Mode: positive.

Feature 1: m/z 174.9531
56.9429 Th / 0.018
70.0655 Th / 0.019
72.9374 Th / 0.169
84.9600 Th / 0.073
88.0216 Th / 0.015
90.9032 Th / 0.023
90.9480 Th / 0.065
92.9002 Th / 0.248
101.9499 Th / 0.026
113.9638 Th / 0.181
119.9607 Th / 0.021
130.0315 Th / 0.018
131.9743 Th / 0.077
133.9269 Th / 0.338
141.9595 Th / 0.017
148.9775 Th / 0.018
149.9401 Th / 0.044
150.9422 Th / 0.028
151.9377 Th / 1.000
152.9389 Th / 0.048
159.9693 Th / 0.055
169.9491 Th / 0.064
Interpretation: Likely inorganic or metal-containing ion. (p = 0.80). tR 0.3 min.

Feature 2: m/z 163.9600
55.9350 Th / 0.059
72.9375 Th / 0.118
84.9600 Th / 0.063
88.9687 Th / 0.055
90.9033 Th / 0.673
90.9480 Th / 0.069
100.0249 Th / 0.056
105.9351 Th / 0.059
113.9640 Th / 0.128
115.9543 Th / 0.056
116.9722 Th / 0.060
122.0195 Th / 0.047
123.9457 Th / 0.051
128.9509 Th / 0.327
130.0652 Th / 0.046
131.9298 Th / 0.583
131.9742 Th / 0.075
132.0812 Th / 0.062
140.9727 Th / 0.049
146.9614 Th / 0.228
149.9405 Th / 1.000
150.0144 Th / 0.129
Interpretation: Likely inorganic or metal-containing ion. (p = 0.65). tR 0.3 min.

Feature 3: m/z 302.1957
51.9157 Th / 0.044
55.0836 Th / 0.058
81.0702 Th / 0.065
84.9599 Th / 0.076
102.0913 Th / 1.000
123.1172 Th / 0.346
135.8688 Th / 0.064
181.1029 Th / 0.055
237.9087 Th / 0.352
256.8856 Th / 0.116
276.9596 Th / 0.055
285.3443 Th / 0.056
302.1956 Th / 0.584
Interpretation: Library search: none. Formula: undetermined. tR 0.6 min.

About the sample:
Instrument: Q Exactive
Run type: blank
Study: ONR Primary - Rat - fecal
Tags: ONR, Stool, metabolomics, sleep, GNPS
